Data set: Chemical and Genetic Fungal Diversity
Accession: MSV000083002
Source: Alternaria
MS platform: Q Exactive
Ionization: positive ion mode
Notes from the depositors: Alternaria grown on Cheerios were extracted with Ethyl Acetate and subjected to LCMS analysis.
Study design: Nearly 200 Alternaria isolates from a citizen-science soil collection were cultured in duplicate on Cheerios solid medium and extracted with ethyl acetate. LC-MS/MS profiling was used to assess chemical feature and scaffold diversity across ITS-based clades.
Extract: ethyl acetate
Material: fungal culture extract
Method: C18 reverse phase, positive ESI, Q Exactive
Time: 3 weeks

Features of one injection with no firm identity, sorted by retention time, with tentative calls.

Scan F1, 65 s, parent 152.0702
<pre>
70.9417; I=10.2
79.0540; I=9.6 [C6H7+]
81.0697; I=5.5 [C6H9+]
83.0489; I=7.9 [C5H7O+]
88.9521; I=5.0
93.0696; I=9.4 [C7H9+]
107.0489; I=7.3 [C7H7O+]
107.0852; I=10.0
109.0645; I=6.1 [C7H9O+]
110.0598; I=100.0 [C6H8NO+]
111.0438; I=9.5 [C6H7O2+]
111.0801; I=18.4
111.9680; I=25.1
123.0437; I=19.9 [C7H7O2+]
125.0593; I=8.9 [C7H9O2+]
125.0704; I=4.9
125.0957; I=7.5
129.9785; I=16.2
135.0438; I=11.1 [C8H7O2+]
135.0801; I=13.0
135.0913; I=10.3
152.0696; I=37.5 [C8H10NO2+ (precursor)]
</pre>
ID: Ion C8H10NO2+, likely [M+H]+ of C8H9NO2; structure open. Confidence 0.88.
Chance of each structure for C8H9NO2 [M+H]+: Acetaminophen, CC(=O)Nc1ccc(O)cc1: 7% | 3-Acetamidophenol, CC(=O)Nc1cccc(O)c1: 7% | N-(6-oxocyclohexa-1,4-dien-1-yl)acetamide, CC(=O)NC1=CCC=CC1=O: 3% | something else: 83%

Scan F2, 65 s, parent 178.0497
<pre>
58.0653; I=12.0
91.0540; I=7.0 [C7H7+]
95.0489; I=4.1 [C6H7O+]
105.0696; I=4.1
107.0489; I=2.9 [C7H7O+]
119.0488; I=31.1 [C8H7O+]
123.0440; I=3.3 [C7H7O2+]
131.9740; I=2.7
133.0645; I=6.0
133.1009; I=2.7
135.0436; I=4.2 [C8H7O2+]
136.0391; I=11.0 [C7H6NO2+]
136.0754; I=16.7
137.0594; I=3.3
149.0596; I=3.7
150.0909; I=8.8
151.0386; I=5.1 [C8H7O3+]
151.0750; I=3.2
160.0388; I=8.5 [C9H6NO2+]
160.0751; I=6.0
161.0592; I=7.0
178.0493; I=100.0 [C9H8NO3+ (precursor)]
</pre>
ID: Ion C9H8NO3+, likely [M+H]+ of C9H7NO3; structure open. This scan alone may not settle the call. Confidence 0.76.

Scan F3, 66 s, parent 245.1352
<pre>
151.0723; I=28.7
163.0723; I=5.8 [C6H7N6+]
165.0879; I=100.0 [C6H9N6+]
166.0924; I=3.0
181.0829; I=4.6 [C6H9N6O+]
195.0985; I=54.7 [C7H11N6O+]
227.1245; I=15.4 [C8H15N6O2+]
</pre>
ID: Ion C8H17N6O3+, likely [M+H]+ of C8H16N6O3; structure open. Confidence 0.70.
Chance of each structure for C8H16N6O3 [M+H]+: COCNc1nc(NCO)nc(NCOC)n1: 30% | COCN(COC)c1nc(N)nc(NCO)n1: 18% | something else: 52%
